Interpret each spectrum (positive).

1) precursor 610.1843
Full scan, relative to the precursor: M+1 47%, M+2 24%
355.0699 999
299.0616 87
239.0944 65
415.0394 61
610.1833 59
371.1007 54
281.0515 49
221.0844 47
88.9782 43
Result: Reads as siloxane background ion. (p = 0.95). Retention 22.8 min. Energy setting: 23.

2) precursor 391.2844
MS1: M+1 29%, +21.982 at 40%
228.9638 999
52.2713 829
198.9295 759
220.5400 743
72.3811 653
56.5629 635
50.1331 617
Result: Tentative composition C24H39O4+. A better scan would help confirm this. Some main peaks are unassigned, so the spectrum may be mixed. Retention 22.7 min. Energy setting: 23.

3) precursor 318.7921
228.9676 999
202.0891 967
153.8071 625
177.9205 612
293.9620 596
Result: Reads as inorganic or metal-containing ion. (p = 0.65). Retention 22.5 min. Energy setting: 23.

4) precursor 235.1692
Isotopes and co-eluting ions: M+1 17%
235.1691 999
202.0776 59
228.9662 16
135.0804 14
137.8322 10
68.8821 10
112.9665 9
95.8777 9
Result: Tentative composition C15H23O2+. Retention 22.6 min. Energy setting: 23.

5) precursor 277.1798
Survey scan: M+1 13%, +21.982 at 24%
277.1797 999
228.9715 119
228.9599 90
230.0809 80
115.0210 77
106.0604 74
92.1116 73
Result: Tentative composition C17H25O3+. A better scan would help confirm this. Retention 22.4 min. Energy setting: 23.

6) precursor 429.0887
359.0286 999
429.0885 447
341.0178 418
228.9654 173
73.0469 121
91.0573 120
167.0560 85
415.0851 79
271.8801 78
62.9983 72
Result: Reads as siloxane background ion. (p = 0.95) The spectrum may be mixed. Retention 22.4 min. Energy setting: 23.

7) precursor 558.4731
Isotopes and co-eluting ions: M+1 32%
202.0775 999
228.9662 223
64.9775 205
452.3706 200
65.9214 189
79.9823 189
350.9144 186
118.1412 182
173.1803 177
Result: Tentative composition C32H64NO6+. A better scan would help confirm this. Some main peaks are unassigned, so the spectrum may be mixed. Retention 22.8 min. Energy setting: 23.

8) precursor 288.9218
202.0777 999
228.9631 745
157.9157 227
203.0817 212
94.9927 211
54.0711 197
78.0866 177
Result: Reads as inorganic or metal-containing ion. A better scan would help confirm this. (p = 0.78). Retention 22.6 min. Energy setting: 23.

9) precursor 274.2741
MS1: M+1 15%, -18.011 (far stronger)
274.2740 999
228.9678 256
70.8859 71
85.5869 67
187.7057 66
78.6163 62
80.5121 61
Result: Tentative composition C16H36NO2+. A better scan would help confirm this. Retention 22.7 min. Energy setting: 23.

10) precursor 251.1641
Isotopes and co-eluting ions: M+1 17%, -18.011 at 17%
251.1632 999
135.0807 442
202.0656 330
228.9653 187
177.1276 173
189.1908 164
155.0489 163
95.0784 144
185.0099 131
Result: Tentative composition C15H23O3+. Retention 22.6 min. Energy setting: 23.

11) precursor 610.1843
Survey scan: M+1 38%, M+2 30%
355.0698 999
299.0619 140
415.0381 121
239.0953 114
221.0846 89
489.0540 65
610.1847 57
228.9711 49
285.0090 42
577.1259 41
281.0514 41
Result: Reads as siloxane background ion. (p = 0.95). Retention 22.5 min. Energy setting: 23.

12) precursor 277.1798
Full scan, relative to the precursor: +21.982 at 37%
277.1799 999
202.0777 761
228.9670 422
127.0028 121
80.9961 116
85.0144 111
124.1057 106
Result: Tentative composition C17H25O3+. A better scan would help confirm this. Some main peaks are unassigned, so the spectrum may be mixed. Retention 22.8 min. Energy setting: 23.

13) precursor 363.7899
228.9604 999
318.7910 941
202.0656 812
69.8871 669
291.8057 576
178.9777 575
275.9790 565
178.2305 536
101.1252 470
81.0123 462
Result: Reads as inorganic or metal-containing ion. (p = 0.65). Retention 22.5 min. Energy setting: 23.

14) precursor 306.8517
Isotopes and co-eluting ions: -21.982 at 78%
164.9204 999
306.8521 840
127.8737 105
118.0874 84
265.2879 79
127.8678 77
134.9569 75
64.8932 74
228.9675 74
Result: Reads as inorganic or metal-containing ion. (p = 0.65). Retention 22.4 min. Energy setting: 23.

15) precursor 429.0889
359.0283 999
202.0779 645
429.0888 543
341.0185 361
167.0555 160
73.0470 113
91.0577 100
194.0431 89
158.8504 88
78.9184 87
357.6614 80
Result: Reads as siloxane background ion. (p = 0.95). Retention 22.8 min. Energy setting: 23.

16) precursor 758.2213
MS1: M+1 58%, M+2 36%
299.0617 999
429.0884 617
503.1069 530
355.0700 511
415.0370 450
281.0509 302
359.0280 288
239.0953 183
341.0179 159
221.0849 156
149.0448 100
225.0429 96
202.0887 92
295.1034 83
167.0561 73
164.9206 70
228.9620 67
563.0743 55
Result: No confident match or formula. Retention 22.5 min. Energy setting: 23.

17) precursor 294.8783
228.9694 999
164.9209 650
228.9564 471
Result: Reads as inorganic or metal-containing ion. (p = 0.80) The spectrum may be mixed. Retention 22.7 min. Energy setting: 23.

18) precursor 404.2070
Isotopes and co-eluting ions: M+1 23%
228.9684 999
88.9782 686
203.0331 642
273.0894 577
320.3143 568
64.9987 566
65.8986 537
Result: Tentative composition C22H30NO6+. A better scan would help confirm this. Some main peaks are unassigned, so the spectrum may be mixed. Retention 22.8 min. Energy setting: 23.

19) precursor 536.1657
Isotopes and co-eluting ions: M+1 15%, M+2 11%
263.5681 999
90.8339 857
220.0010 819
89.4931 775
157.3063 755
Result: Reads as siloxane background ion. A better scan would help confirm this. (p = 0.93). Retention 22.7 min. Energy setting: 23.

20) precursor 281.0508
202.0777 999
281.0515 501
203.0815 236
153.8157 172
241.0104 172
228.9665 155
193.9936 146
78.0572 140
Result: Tentative composition C20H10P+. Possibly formed in the source. Retention 22.8 min. Energy setting: 23.

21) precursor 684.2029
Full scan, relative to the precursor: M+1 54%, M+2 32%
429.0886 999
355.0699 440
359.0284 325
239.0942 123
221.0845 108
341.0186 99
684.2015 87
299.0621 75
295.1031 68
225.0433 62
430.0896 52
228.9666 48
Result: Reads as siloxane background ion. (p = 0.95). Retention 22.8 min. Energy setting: 23.

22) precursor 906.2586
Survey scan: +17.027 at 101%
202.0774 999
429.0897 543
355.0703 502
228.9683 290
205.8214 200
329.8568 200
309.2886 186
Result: Reads as siloxane background ion. A better scan would help confirm this. (p = 0.93). Retention 22.8 min. Energy setting: 23.

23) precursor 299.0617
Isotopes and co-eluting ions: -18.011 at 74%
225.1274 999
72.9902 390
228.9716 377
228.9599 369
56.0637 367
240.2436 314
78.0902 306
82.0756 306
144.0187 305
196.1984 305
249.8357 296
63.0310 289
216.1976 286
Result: Tentative composition C20H12OP+. Possibly formed in the source. Some main peaks are unassigned, so the spectrum may be mixed. Retention 22.8 min. Energy setting: 23.

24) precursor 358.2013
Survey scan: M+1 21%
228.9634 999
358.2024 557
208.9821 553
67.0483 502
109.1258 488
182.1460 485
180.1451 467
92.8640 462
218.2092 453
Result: Tentative composition C21H28NO4+. A better scan would help confirm this. Some main peaks are unassigned, so the spectrum may be mixed. Retention 22.7 min. Energy setting: 23.

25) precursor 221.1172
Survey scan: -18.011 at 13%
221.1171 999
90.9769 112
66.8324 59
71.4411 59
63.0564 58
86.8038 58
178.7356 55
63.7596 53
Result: Tentative composition C13H17O3+. Possibly formed in the source. Retention 22.7 min. Energy setting: 23.

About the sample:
Source: Homo sapiens
Mass spectrometer: Thermo Orbitrap Exploris 240
Strain: HFF-hTERT fibroblasts
Material: cultured fibroblast cells
Treatment: HCMV infection (TB40/E-GFP)
Time: 24 hours post infection
Sample: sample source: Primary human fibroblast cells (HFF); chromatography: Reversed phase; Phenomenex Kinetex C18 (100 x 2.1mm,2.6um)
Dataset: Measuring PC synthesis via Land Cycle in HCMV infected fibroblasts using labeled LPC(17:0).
